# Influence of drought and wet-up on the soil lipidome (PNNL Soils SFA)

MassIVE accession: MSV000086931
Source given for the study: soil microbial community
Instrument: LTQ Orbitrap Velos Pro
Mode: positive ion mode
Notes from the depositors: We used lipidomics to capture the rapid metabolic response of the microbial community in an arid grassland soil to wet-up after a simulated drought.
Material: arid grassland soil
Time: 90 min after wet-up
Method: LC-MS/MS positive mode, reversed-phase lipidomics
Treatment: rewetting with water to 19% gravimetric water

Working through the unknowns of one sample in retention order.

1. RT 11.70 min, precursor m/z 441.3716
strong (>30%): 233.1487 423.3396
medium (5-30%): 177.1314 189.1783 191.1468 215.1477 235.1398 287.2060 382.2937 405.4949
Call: Ion formula probably C30H49O2+. A better scan would help confirm this. Some main peaks are unassigned, so the spectrum may be mixed.

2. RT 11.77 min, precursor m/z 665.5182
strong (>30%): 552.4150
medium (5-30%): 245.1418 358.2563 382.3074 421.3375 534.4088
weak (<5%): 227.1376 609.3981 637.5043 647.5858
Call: Likely formula C37H68N4O6 ([M+H]+, ion C37H69N4O6+). Class: Peptidomimetics. A better scan would help confirm this. Estimated probability 0.75.
Peaks:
421.3375 C20H45N4O5+
552.4150 C34H54N3O3+

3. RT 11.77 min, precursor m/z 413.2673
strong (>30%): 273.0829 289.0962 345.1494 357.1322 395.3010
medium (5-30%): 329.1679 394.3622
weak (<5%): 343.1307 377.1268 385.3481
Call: Ion formula C26H37O4+; adduct and structure open. A better scan would help confirm this. Some main peaks are unassigned, so the spectrum may be mixed.

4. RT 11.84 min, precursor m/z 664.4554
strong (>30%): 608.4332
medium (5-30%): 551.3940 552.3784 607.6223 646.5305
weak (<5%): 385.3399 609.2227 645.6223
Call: Ion formula probably C42H64O4P+. The selected precursor is its M+1 isotope peak. Estimated probability 0.66.

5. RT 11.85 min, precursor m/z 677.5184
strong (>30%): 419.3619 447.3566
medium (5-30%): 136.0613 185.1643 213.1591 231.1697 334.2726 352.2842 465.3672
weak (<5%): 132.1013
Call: Candidate ion formulas, none certain: C38H69N4O6+, score 0.14. Small ions: 136.0613 C5H6N5+.

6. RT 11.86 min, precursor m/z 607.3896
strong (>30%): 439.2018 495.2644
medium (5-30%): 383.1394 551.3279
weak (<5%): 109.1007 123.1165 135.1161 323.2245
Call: Likely formula C38H55O4P ([M+H]+, ion C38H56O4P+). Class: Organic phosphoric acids and derivatives. Estimated probability 0.88.
Peaks:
383.1394 C22H24O4P+
439.2018 C26H32O4P+
495.2644 C30H40O4P+
551.3279 C34H48O4P+ loss of C4H8
Ranked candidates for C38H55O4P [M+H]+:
0.16 CC(C)(C)c1ccc(OP(=O)(Oc2ccc(C(C)(C)C)cc2C(C)(C)C)Oc2ccc(C(C)(C)C)cc2C(C)(C)C)cc1 (in silico)
0.04 (2-tert-butylphenyl) bis(2,4-ditert-butylphenyl) phosphate, CC(C)(C)c1ccc(OP(=O)(Oc2ccccc2C(C)(C)C)Oc2ccc(C(C)(C)C)cc2C(C)(C)C)c(C(C)(C)C)c1
0.80 not listed

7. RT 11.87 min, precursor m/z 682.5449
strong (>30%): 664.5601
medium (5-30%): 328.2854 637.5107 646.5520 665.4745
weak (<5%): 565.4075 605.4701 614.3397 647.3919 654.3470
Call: Ion formula probably C37H72N5O6+. This ion alone may not settle the call. Some main peaks are unassigned, so the spectrum may be mixed.

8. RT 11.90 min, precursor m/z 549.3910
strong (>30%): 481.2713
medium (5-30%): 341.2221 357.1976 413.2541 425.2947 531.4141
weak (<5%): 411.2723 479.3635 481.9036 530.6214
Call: Ion formula probably C36H53O4+. A better scan would help confirm this. Some main peaks are unassigned, so the spectrum may be mixed.

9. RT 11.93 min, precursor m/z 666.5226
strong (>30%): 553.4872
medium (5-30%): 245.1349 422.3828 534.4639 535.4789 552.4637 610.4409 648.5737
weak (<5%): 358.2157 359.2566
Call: Ion formula probably C37H69N4O6+. The selected precursor is its M+1 isotope peak.

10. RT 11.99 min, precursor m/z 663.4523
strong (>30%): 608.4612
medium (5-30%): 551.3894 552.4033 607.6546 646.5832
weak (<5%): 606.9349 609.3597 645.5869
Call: Ion formula C42H64O4P+; adduct and structure open. A better scan would help confirm this. Some main peaks are unassigned, so the spectrum may be mixed.

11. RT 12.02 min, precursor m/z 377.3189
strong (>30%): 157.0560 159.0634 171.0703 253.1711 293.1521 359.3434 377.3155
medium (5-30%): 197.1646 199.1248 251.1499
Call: Ion formula C28H41+; adduct and structure open. A better scan would help confirm this. Some main peaks are unassigned, so the spectrum may be mixed.

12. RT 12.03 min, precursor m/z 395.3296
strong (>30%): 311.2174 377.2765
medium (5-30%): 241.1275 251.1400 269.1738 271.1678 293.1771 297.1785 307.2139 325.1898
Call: Ion formula C28H43O+; adduct and structure open. A better scan would help confirm this. Some main peaks are unassigned, so the spectrum may be mixed.

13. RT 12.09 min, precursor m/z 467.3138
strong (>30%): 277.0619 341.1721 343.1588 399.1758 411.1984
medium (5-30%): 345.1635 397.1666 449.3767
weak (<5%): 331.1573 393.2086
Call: Ion formula probably C30H43O4+. A better scan would help confirm this. Some main peaks are unassigned, so the spectrum may be mixed.

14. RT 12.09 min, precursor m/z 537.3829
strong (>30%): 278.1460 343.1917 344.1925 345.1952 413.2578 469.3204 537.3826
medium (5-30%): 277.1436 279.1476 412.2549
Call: Ion formula probably C35H51O4+. The selected precursor is its M+2 isotope peak.

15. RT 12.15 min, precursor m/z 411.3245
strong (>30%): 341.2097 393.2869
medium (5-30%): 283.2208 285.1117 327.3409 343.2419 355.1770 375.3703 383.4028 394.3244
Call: Ion formula C28H43O2+; adduct and structure open. This ion alone may not settle the call. Some main peaks are unassigned, so the spectrum may be mixed.

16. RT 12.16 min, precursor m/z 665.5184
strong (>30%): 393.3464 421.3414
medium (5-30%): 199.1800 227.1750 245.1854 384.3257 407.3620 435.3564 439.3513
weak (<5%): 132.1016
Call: Likely formula C37H68N4O6 ([M+H]+, ion C37H69N4O6+). Estimated probability 0.71.
Peaks:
132.1016 C6H14NO2+
199.1800 C11H23N2O+
227.1750 C12H23N2O2+
245.1854 C12H25N2O3+
384.3257 C26H42NO+
393.3464 C24H45N2O2+
407.3620 C25H47N2O2+
421.3414 C25H45N2O3+
435.3564 C26H47N2O3+
439.3513 C25H47N2O4+

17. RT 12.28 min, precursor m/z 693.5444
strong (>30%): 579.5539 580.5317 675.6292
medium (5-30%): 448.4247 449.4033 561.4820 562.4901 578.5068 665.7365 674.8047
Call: Likely inorganic or metal-containing ion. Estimated probability 0.65.

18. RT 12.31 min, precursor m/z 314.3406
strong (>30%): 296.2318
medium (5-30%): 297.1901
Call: Ion formula probably C20H44NO+. Some main peaks are unassigned, so the spectrum may be mixed.

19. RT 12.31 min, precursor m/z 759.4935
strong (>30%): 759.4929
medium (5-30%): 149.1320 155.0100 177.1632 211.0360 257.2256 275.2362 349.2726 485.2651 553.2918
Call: Candidate ion formulas, none certain: C44H72O8P+, score 0.36. Small ions: 149.1320 C11H17+.

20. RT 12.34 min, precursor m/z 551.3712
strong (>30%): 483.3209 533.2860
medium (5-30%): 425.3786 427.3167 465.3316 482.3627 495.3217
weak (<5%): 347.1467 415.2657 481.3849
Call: Ion formula probably C35H51O5+. This ion alone may not settle the call. Some main peaks are unassigned, so the spectrum may be mixed.

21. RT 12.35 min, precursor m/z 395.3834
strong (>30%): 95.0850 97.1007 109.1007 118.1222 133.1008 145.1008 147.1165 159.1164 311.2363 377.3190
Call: Small ions: 159.1164 C12H15+, 147.1165 C11H15+, 145.1008 C11H13+, 133.1008 C10H13+, 118.1222 C6H16NO+, 109.1007 C8H13+, 97.1007 C7H13+, 95.0850 C7H11+.

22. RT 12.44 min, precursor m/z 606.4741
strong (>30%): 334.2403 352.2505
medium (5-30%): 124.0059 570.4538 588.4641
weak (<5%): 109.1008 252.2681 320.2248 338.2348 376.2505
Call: Likely formula C33H67NO6S ([M+H]+, ion C33H68NO6S+). Class: Fatty Acyls. Estimated probability 0.86.
Peaks:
124.0059 C2H6NO3S+
334.2403 C17H36NO3S+
352.2505 C17H38NO4S+
570.4538 C33H64NO4S+ loss of 2 H2O
588.4641 C33H66NO5S+ loss of H2O
Ranked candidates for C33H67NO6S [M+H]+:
0.07 CC(C)CCCCCCCCCCCC(O)C(=O)NC(CS(=O)(=O)O)C(O)CCCCCCCCCCCC(C)C (in silico)
0.04 CCCCCCCCCCCCCCC(O)C(=O)NC(CS(=O)(=O)O)C(O)CCCCCCCCCCCCCC
0.89 not listed

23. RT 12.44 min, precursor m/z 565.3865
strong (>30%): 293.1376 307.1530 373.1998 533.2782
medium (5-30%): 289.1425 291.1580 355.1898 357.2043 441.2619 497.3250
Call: Likely formula C36H52O5 ([M+H]+, ion C36H53O5+). Class: Prenol lipids. Estimated probability 0.77.
Peaks:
289.1425 C17H21O4+
291.1580 C17H23O4+
293.1376 C16H21O5+
307.1530 C17H23O5+
355.1898 C22H27O4+
357.2043 C22H29O4+
373.1998 C22H29O5+
441.2619 C27H37O5+
497.3250 C31H45O5+ loss of C5H8
Ranked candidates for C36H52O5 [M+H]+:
0.10 CCC(C)C(=O)C12C(=O)C3=C(OC(C)(C)C4OC34)C(CC=C(C)C)(CC(CC=C(C)C)C1(C)CCC=C(C)C)C2=O (in silico)
0.04 CCC(C)C(=O)C12C(=O)C3(CC=C(C)CCC=C(C)C)CC(C(C4OC4(C)C)C(CC=C(C)C)(C3=O)C1=O)C2(C)C
0.86 not listed

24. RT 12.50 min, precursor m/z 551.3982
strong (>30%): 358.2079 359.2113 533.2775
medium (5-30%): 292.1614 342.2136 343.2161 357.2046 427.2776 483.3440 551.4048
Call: Ion formula probably C36H53O4+. The selected precursor is its M+2 isotope peak.

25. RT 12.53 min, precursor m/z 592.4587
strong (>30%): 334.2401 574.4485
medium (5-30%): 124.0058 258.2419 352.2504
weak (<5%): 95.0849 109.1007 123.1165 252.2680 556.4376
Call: Tentatively CC(C)CCCCCCCCCCCC(O)C(CS(=O)(=O)O)NC(=O)C(O)CCCCCCCCCCC(C)C or a related isomer (C32H65NO6S, [M+H]+). Class: Fatty Acyls. Estimated probability 0.52.
Peaks:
124.0058 C2H6NO3S+
258.2419 C15H32NO2+
334.2401 C17H36NO3S+
352.2504 C17H38NO4S+
574.4485 C32H64NO5S+ loss of H2O
Ranked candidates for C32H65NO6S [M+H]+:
0.40 CC(C)CCCCCCCCCCCC(O)C(CS(=O)(=O)O)NC(=O)C(O)CCCCCCCCCCC(C)C
0.10 CCCCCCCCCCCCCCC(O)C(CS(=O)(=O)O)NC(=O)C(O)CCCCCCCCCCCCC
0.50 not listed

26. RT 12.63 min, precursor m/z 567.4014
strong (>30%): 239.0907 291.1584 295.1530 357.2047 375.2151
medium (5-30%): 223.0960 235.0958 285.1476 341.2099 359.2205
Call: Likely formula C36H54O5 ([M+H]+, ion C36H55O5+). Class: Prenol lipids. Estimated probability 0.90.
Peaks:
223.0960 C12H15O4+
235.0958 C13H15O4+
239.0907 C12H15O5+
285.1476 C18H21O3+
291.1584 C17H23O4+
295.1530 C16H23O5+
341.2099 C22H29O3+
357.2047 C22H29O4+
359.2205 C22H31O4+
375.2151 C22H31O5+
Ranked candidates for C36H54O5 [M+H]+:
0.06 CCC(C)C(=O)C12C(=O)C3(CC=C(C)CCC=C(C)C)CC(CC(C(C)(C)O)C(CC=C(C)C)(C3=O)C1=O)C2(C)C
0.04 CCC(C)C(=O)C1C(=O)C2(CC=C(C)C)OC(=O)C(CC=C(C)CCC=C(C)C)(CC(CC=C(C)C)C1(C)C)C2=O
0.90 not listed

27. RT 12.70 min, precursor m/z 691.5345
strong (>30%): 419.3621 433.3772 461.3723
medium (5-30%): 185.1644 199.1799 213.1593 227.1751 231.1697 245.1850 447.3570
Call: Likely inorganic or metal-containing ion. A better scan would help confirm this. Estimated probability 0.76.

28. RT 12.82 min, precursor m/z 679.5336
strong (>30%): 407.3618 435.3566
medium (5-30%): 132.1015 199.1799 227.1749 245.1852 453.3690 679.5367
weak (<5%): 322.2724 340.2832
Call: Ion formula probably C38H71N4O6+. Estimated probability 0.58.
Peaks:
132.1015 C6H14NO2+
199.1799 C11H23N2O+
227.1749 C12H23N2O2+
245.1852 C12H25N2O3+
322.2724 C20H36NO2+
340.2832 C20H38NO3+
407.3618 C25H47N2O2+
435.3566 C26H47N2O3+
453.3690 C26H49N2O4+
679.5367 C38H71N4O6+ (precursor)

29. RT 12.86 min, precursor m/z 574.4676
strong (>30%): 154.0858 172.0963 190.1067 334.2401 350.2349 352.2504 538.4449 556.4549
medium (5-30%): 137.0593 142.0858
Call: Ion formula probably C32H64NO7+. Estimated probability 0.54.
Peaks:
137.0593 C8H9O2+
142.0858 C7H12NO2+
154.0858 C8H12NO2+
172.0963 C8H14NO3+
190.1067 C8H16NO4+
538.4449 C32H60NO5+ loss of 2 H2O
556.4549 C32H62NO6+ loss of H2O

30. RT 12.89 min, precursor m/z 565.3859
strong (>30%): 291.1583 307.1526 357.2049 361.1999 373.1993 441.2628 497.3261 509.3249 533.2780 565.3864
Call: Likely formula C36H52O5 ([M+H]+, ion C36H53O5+). Class: Prenol lipids. Estimated probability 0.73.
Peaks:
291.1583 C17H23O4+
307.1526 C17H23O5+
357.2049 C22H29O4+
361.1999 C21H29O5+
373.1993 C22H29O5+
441.2628 C27H37O5+
497.3261 C31H45O5+ loss of C5H8
509.3249 C32H45O5+ loss of C4H8
565.3864 C36H53O5+ (precursor)

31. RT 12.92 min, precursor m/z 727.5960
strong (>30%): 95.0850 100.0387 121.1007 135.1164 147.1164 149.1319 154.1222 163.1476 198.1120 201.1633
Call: Candidate ion formulas, none certain: C45H79N2O5+, score 0.37. Small ions: 163.1476 C12H19+, 154.1222 C9H16NO+, 149.1319 C11H17+, 147.1164 C11H15+, 135.1164 C10H15+, 121.1007 C9H13+, 100.0387 C4H6NO2+, 95.0850 C7H11+.

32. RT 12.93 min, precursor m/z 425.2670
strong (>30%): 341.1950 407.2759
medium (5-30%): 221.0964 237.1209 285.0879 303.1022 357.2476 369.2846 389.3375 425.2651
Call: Ion formula probably C27H37O4+. A better scan would help confirm this. Some main peaks are unassigned, so the spectrum may be mixed.

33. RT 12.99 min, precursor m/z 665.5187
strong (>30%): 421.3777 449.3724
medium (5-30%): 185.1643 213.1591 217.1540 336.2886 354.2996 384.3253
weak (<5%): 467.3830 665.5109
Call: Ion formula probably C37H69N4O6+. Estimated probability 0.63.
Peaks:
185.1643 C10H21N2O+
213.1591 C11H21N2O2+
217.1540 C10H21N2O3+
336.2886 C21H38NO2+
354.2996 C21H40NO3+
384.3253 C26H42NO+
421.3777 C26H49N2O2+
449.3724 C27H49N2O3+
467.3830 C27H51N2O4+
665.5109 C37H69N4O6+ (precursor)

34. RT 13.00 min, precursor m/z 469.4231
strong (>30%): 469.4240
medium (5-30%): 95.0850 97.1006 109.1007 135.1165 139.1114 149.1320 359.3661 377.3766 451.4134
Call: A weak lead: MG 26:1, C29H56O4, [M+H]+. Estimated probability 0.61.
Peaks:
95.0850 C7H11+
97.1006 C7H13+
109.1007 C8H13+
135.1165 C10H15+
139.1114 C9H15O+
149.1320 C11H17+
359.3661 C26H47+
377.3766 C26H49O+ loss of C3H8O3
451.4134 C29H55O3+ loss of H2O
469.4240 C29H57O4+ (precursor)
